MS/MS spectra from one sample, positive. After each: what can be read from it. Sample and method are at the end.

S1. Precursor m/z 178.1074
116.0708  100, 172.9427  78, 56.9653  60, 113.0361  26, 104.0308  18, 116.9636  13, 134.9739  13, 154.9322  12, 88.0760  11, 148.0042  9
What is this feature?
C7H16NO4+; most likely C7H15NO4 as [M+H]+. No structure assigned. Some main peaks are unassigned, so the spectrum may be mixed. Retention time: 22 s.

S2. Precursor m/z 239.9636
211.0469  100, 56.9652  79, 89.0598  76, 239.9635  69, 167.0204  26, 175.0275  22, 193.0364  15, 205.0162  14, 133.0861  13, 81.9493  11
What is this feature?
Formula: undetermined. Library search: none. Retention time: 23 s.

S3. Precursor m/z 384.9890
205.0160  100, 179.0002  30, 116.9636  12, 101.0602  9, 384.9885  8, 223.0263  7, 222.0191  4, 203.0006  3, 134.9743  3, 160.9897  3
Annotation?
Fragments with one fitting formula: 101.0602 C5H9O2+. Candidate ion formulas, none certain: C14H10ClN2O7S+ (score 0.48, explains 87%). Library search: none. Retention time: 25 s.

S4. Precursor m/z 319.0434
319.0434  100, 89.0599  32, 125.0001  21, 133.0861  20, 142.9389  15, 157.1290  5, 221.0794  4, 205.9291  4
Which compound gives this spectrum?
Fragments with one fitting formula: 89.0599 C4H9O2+. Commonly read as 89.0599 (polyethylene glycol unit), though other structures fit. Formula: undetermined. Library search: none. Retention time: 25 s.

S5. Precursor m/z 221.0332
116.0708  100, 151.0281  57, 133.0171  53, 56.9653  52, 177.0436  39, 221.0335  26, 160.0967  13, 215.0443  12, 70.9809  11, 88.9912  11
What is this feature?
Reads as calcium adduct ion (CaC6H13O6+). Confidence 0.58. Retention time: 26 s.

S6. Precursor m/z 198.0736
198.0740  100 C7H13NNaO4+ precursor, 116.0708  91 C5H10NO2+ (loss of C2H3NaO2), 136.9044  28, 174.9853  14, 138.0533  14 C5H9NNaO2+ (loss of C2H4O2), 188.9211  5, 188.7955  4, 112.0283  3, 135.9057  3
Identity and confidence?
C7H13NNaO4+; most likely C7H13NO4 as [M+Na]+. No structure assigned. This ion alone may not settle the call. Confidence 0.87. Retention time: 28 s.

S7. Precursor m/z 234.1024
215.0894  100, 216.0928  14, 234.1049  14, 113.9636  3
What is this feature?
Tentative composition C8H18NaO6+. What was isolated is the M+1 isotope of that ion. Confidence 0.75. Retention time: 36 s.

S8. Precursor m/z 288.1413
288.1415  100 C11H23NNaO6+ precursor, 187.0578  80 C6H12NaO5+, 245.0634  11
What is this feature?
C11H23NNaO6+; most likely C11H23NO6 as [M+Na]+. No structure assigned. This ion alone may not settle the call. Confidence 0.88. Retention time: 40 s.

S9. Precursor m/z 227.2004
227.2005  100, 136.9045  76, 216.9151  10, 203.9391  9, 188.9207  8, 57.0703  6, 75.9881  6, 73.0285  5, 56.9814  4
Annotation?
Fragments with one fitting formula: 73.0285 C3H5O2+, 57.0703 C4H9+. Formula: undetermined. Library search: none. Retention time: 48 s.

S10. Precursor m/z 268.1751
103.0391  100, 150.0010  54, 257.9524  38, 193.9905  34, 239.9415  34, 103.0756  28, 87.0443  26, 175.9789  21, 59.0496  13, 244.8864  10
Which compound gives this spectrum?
C11H26NO6+; most likely C11H22O6 as [M+NH4]+. No structure assigned. Some main peaks are unassigned, so the spectrum may be mixed. Retention time: 64 s.

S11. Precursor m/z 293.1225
103.0391  100 C4H7O3+, 87.0440  25 C4H7O2+, 147.0656  13 C6H11O4+, 89.0598  5 C4H9O2+, 163.0962  4, 145.0489  3, 99.0444  3, 59.0495  3, 113.9637  3, 73.0287  3
Annotation?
[M+H]+ of C12H20O8; a weak lead is 1,4,7,10,13,16-hexaoxacyclooctadecane-2,6-dione, O=C1COCC(=O)OCCOCCOCCOCCO1 or something close to it. Confidence 0.50. Retention time: 91 s.
Ranked candidates for C12H20O8 [M+H]+: 1,4,7,10,13,16-hexaoxacyclooctadecane-2,11-dione, O=C1COCCOCCOC(=O)COCCOCCO1, p=0.16; 1,4,7,10,13,16-hexaoxacyclooctadecane-2,6-dione, O=C1COCC(=O)OCCOCCOCCOCCO1, p=0.14; 1,4,7,10,13,16-hexaoxacyclooctadecane-2,9-dione, O=C1COCCOCC(=O)OCCOCCOCCO1, p=0.05; other, p=0.65

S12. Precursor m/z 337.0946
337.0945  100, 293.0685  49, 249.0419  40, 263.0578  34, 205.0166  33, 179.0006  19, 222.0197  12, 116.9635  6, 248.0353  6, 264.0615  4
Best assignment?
Candidate ion formulas, none certain: C13H21O8S+ (score 0.73, explains 77%); C16H18ClN2O4+ (score 0.16, explains 73%). The first would be C13H20O8S as [M+H]+. Assuming C13H21O8S+: fragment formulas: 293.0685 C11H17O7S+, 263.0578 C10H15O6S+, 249.0419 C9H13O6S+, 205.0166 C7H9O5S+, 179.0006 C5H7O5S+, 116.9635 C3HO3S+. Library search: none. Retention time: 99 s.

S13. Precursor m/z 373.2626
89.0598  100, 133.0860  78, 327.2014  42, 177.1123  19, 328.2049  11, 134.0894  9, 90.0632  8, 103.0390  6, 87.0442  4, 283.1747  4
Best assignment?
Fragments with one fitting formula: 103.0390 C4H7O3+, 89.0598 C4H9O2+. Commonly read as 89.0598 (polyethylene glycol unit), though other structures fit. Formula: undetermined. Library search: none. Retention time: 137 s.

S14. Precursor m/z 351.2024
87.0442  100 C4H7O2+, 89.0598  15 C4H9O2+, 113.0598  12 C6H9O2+, 131.0705  7 C6H11O3+, 73.0287  6 C3H5O2+, 133.0862  6, 59.0496  5 C3H7O+, 69.0339  5 C4H5O+, 73.0651  4 C4H9O+, 95.0494  4 C6H7O+
What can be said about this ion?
C16H31O8+; most likely C16H30O8 as [M+H]+. No structure assigned. Confidence 0.86. Retention time: 143 s.

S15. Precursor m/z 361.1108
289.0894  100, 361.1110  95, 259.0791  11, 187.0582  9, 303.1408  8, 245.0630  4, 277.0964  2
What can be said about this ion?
Candidate ion formulas, none certain: C13H22NaO10+ (score 0.66, explains 74%); C19H21O5S+ (score 0.23, explains 74%). The first would be C13H22O10 as [M+Na]+. Assuming C13H22NaO10+: fragments: 289.0894 C10H18NaO8+, 259.0791 C9H16NaO7+, 245.0630 C8H14NaO7+, 187.0582 C6H12NaO5+. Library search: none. Retention time: 145 s.

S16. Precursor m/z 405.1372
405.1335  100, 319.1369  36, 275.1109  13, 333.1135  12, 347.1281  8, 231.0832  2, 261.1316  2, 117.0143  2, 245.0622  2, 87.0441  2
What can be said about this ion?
Losses from the precursor: C3H2O3 to 319.1369. Fragments with one fitting formula: 87.0441 C4H7O2+. Formula: undetermined. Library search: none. Retention time: 162 s.

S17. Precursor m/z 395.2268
87.0442  100 C4H7O2+, 89.0597  26 C4H9O2+, 193.0651  14 C14H9O+, 113.0597  10 C6H9O2+, 337.0962  9, 159.1160  9, 199.1924  7, 212.8779  7, 305.0621  7, 208.9074  7
Annotation?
C18H35O9+; most likely C18H34O9 as [M+H]+. No structure assigned. Confidence 0.80. Retention time: 163 s.
Ranked candidates for C18H34O9 [M+H]+: C=COCCOCCOCCOCCOCCOCCOCCOC(C)=O, p=0.17; C=COCCOCCOCCOCCOCCOCCOCCC(=O)OC, p=0.05; C#COCCOCCOCCOCCOCCOCCOCCOCCO, p=0.04; CC(=O)OCCOCCOCCOCCOCCOCC1COC(C)(C)O1 (in silico), p=0.03; other, p=0.71

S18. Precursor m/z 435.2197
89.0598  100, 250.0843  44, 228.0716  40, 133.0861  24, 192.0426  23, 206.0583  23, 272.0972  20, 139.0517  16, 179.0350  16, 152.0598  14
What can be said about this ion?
Fragments with one fitting formula: 89.0598 C4H9O2+. Commonly read as 89.0598 (polyethylene glycol unit), though other structures fit. Formula: undetermined. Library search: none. Retention time: 174 s.

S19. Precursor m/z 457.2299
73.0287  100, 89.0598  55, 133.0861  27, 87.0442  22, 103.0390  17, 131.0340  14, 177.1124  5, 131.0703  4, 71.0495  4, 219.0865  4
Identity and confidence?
Fragments with one fitting formula: 103.0390 C4H7O3+, 89.0598 C4H9O2+, 87.0442 C4H7O2+, 73.0287 C3H5O2+. Commonly read as 89.0598 (polyethylene glycol unit), though other structures fit. Formula: undetermined. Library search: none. Retention time: 179 s.

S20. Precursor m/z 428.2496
87.0442  100 C4H7O2+, 89.0598  90 C4H9O2+, 103.0391  83 C4H7O3+, 133.0861  50, 131.0705  13 C6H11O3+, 147.0655  10 C6H11O4+, 177.1122  10, 428.2513  10 C18H38NO10+ precursor, 153.0548  9 C8H9O3+, 59.0496  9 C3H7O+
Which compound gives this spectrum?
C18H38NO10+; most likely C18H34O10 as [M+NH4]+. No structure assigned. Confidence 0.88. Retention time: 180 s.
Ranked candidates for C18H34O10 [M+NH4]+: O=C1COCCOCCOCCOCCOCCOCCOCCOCCO1 (in silico), p=0.19; other, p=0.81

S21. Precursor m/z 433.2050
89.0598  100 C4H9O2+, 433.2029  51 C18H34NaO10+ precursor, 133.0861  50, 177.1123  12, 87.0444  7 C4H7O2+, 113.0599  5 C6H9O2+, 375.2049  4, 197.0576  3, 105.0701  2
Best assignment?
C18H34NaO10+; most likely C18H34O10 as [M+Na]+. No structure assigned. This ion alone may not settle the call. Confidence 0.83. Retention time: 181 s.

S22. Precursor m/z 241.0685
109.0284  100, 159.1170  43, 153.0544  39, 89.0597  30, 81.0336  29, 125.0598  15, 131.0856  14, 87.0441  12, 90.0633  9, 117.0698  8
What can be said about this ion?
Fragments with one fitting formula: 125.0598 C7H9O2+, 117.0698 C9H9+, 89.0597 C4H9O2+, 87.0441 C4H7O2+, 81.0336 C5H5O+. Commonly read as 89.0597 (polyethylene glycol unit), though other structures fit. Formula: undetermined. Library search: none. Retention time: 181 s.

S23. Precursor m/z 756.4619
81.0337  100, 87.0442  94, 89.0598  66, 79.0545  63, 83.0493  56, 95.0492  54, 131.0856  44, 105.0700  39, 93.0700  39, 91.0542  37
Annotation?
Fragments with one fitting formula: 131.0856 C10H11+, 105.0700 C8H9+, 95.0492 C6H7O+, 93.0700 C7H9+, 91.0542 C7H7+, 89.0598 C4H9O2+, 87.0442 C4H7O2+, 83.0493 C5H7O+, 81.0337 C5H5O+, 79.0545 C6H7+. Commonly read as 91.0542 (benzyl or tropylium), 89.0598 (polyethylene glycol unit), though other structures fit. Formula: undetermined. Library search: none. Retention time: 188 s.

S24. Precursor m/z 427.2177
89.0598  100 C4H9O2+, 87.0442  88 C4H7O2+, 153.0546  59 C8H9O3+, 133.0859  52, 73.0287  44 C3H5O2+, 81.0338  23 C5H5O+, 109.0285  18 C6H5O2+, 175.0967  18 C8H15O4+, 131.0702  16 C6H11O3+, 129.0549  15 C6H9O3+
Which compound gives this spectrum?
Tentative composition C18H35O11+. Confidence 0.57. Retention time: 193 s.
Ranked candidates for C18H34O11 [M+H]+: O=C(O)CCOCCOCCOCCOCCOCCOCCOCCC(=O)O, p=0.29; COC(=O)COCCOCCOCCOCCOCCOCCOCC(=O)OC, p=0.04; other, p=0.67

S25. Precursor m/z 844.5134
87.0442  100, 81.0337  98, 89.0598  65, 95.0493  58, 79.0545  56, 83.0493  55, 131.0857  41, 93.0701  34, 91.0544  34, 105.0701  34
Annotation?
Fragments with one fitting formula: 131.0857 C10H11+, 105.0701 C8H9+, 95.0493 C6H7O+, 93.0701 C7H9+, 91.0544 C7H7+, 89.0598 C4H9O2+, 87.0442 C4H7O2+, 83.0493 C5H7O+, 81.0337 C5H5O+, 79.0545 C6H7+. Commonly read as 91.0544 (benzyl or tropylium), 89.0598 (polyethylene glycol unit), though other structures fit. Formula: undetermined. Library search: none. Retention time: 195 s.

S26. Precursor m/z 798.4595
81.0337  100 C5H5O+, 89.0598  100 C4H9O2+, 79.0545  60 C6H7+, 133.0861  59, 87.0442  57 C4H7O2+, 83.0493  56 C5H7O+, 95.0492  47 C6H7O+, 103.0391  43 C4H7O3+, 131.0856  40 C10H11+, 105.0700  39 C8H9+
What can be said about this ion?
Tentative composition C41H68NO14+. Confidence 0.50. Retention time: 195 s.

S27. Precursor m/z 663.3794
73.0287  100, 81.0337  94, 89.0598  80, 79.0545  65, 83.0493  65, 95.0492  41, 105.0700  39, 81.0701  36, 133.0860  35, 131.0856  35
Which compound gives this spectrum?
Fragments with one fitting formula: 131.0856 C10H11+, 105.0700 C8H9+, 95.0492 C6H7O+, 89.0598 C4H9O2+, 83.0493 C5H7O+, 81.0701 C6H9+, 81.0337 C5H5O+, 79.0545 C6H7+, 73.0287 C3H5O2+. Commonly read as 89.0598 (polyethylene glycol unit), though other structures fit. Candidate ion formulas, none certain: C29H59O16+ (score 0.47, explains 100%). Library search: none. Retention time: 203 s.

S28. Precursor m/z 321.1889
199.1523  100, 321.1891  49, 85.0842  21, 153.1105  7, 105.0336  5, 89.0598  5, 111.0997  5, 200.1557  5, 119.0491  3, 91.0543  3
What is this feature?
Fragments with one fitting formula: 89.0598 C4H9O2+. Candidate ion formulas, none certain: C19H29O2S+ (score 0.29, explains 66%). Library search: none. Retention time: 210 s.

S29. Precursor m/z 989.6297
89.0598  100, 81.0337  72 C5H5O+, 133.0860  60, 87.0442  52 C4H7O2+, 79.0545  36 C6H7+, 131.0856  33 C10H11+, 95.0492  32 C6H7O+, 83.0493  31 C5H7O+, 105.0700  27 C8H9+, 91.0544  26 C7H7+
What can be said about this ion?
C54H89N2O14+; most likely C54H85NO14 as [M+NH4]+. No structure assigned. Confidence 0.74. Retention time: 210 s.
Ranked candidates for C54H85NO14 [M+NH4]+: CCOC1CC2CCC(C)C(O)(O2)C(=O)C(=O)N2CCCCC2C(=O)OC(C(C)CC2CCC(OCCO)C(OC)C2)CC(=O)C(C)C=C(C)C(O)C(OC)C(=O)C(C)CC(C)C=CC=CC=C1C, p=0.38; COC1CC2CCC(C)C(O)(O2)C(=O)C(=O)N2CCCCC2C(=O)OC(C(C)CC2CCC(OCCO)C(OC)C2)CCC(C)(C=O)C=C(C)C(O)C(OC)C(=O)C(C)CC(C)C=CC=CC=C1C, p=0.05; COC1CC2CCC(C)C(O)(O2)C(=O)C(=O)N2CCCCC2C(=O)OC(C(C)CC2CCC(OC(C)=O)C(OC)C2)CC(OC)C(C)C=C(C)C(O)C(OC)C(=O)C(C)CC(C)C=CC=CC=C1C, p=0.05; other, p=0.52

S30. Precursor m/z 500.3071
201.1125  100 C10H17O4+, 89.0598  95 C4H9O2+, 133.0858  50, 83.0493  47 C5H7O+, 87.0443  44 C4H7O2+, 81.0338  38 C5H5O+, 79.0543  37 C6H7+, 81.0701  33 C6H9+, 93.0700  31 C7H9+, 73.0288  30 C3H5O2+
Annotation?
C22H46NO11+; most likely C22H42O11 as [M+NH4]+. No structure assigned. This scan alone may not settle the call. Confidence 0.87. Retention time: 222 s.

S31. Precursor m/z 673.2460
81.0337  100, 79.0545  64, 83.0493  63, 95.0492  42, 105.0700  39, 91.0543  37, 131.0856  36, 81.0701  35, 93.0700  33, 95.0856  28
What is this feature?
Fragments with one fitting formula: 131.0856 C10H11+, 105.0700 C8H9+, 95.0856 C7H11+, 95.0492 C6H7O+, 93.0700 C7H9+, 91.0543 C7H7+, 83.0493 C5H7O+, 81.0701 C6H9+, 81.0337 C5H5O+, 79.0545 C6H7+. Commonly read as 91.0543 (benzyl or tropylium), though other structures fit. Candidate ion formulas, none certain: C34H41O14+ (score 0.13, explains 100%); C29H41N2O16+ (score 0.12, explains 100%); C32H42NaO14+ (score 0.11, explains 100%). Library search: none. Retention time: 237 s.

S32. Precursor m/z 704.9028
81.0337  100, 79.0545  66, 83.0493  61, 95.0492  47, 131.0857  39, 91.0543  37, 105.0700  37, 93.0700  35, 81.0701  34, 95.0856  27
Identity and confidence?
Fragments with one fitting formula: 131.0857 C10H11+, 105.0700 C8H9+, 95.0856 C7H11+, 95.0492 C6H7O+, 93.0700 C7H9+, 91.0543 C7H7+, 83.0493 C5H7O+, 81.0701 C6H9+, 81.0337 C5H5O+, 79.0545 C6H7+. Commonly read as 91.0543 (benzyl or tropylium), though other structures fit. Formula: undetermined. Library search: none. Retention time: 243 s.

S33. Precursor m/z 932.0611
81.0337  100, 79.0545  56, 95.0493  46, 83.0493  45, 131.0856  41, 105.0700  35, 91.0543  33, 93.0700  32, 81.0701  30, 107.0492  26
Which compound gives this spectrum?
Fragments with one fitting formula: 131.0856 C10H11+, 107.0492 C7H7O+, 105.0700 C8H9+, 95.0493 C6H7O+, 93.0700 C7H9+, 91.0543 C7H7+, 83.0493 C5H7O+, 81.0701 C6H9+, 81.0337 C5H5O+, 79.0545 C6H7+. Commonly read as 91.0543 (benzyl or tropylium), though other structures fit. Formula: undetermined. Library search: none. Retention time: 244 s.

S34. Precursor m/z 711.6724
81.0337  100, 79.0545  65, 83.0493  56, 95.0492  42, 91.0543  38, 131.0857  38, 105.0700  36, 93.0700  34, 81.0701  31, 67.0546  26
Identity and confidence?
Fragments with one fitting formula: 131.0857 C10H11+, 105.0700 C8H9+, 95.0492 C6H7O+, 93.0700 C7H9+, 91.0543 C7H7+, 83.0493 C5H7O+, 81.0701 C6H9+, 81.0337 C5H5O+, 79.0545 C6H7+, 67.0546 C5H7+. Commonly read as 91.0543 (benzyl or tropylium), though other structures fit. Candidate ion formulas, none certain: C42H87N4O4+ (score 0.09, explains 100%). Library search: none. Retention time: 256 s.

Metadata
MS platform: Q Exactive
This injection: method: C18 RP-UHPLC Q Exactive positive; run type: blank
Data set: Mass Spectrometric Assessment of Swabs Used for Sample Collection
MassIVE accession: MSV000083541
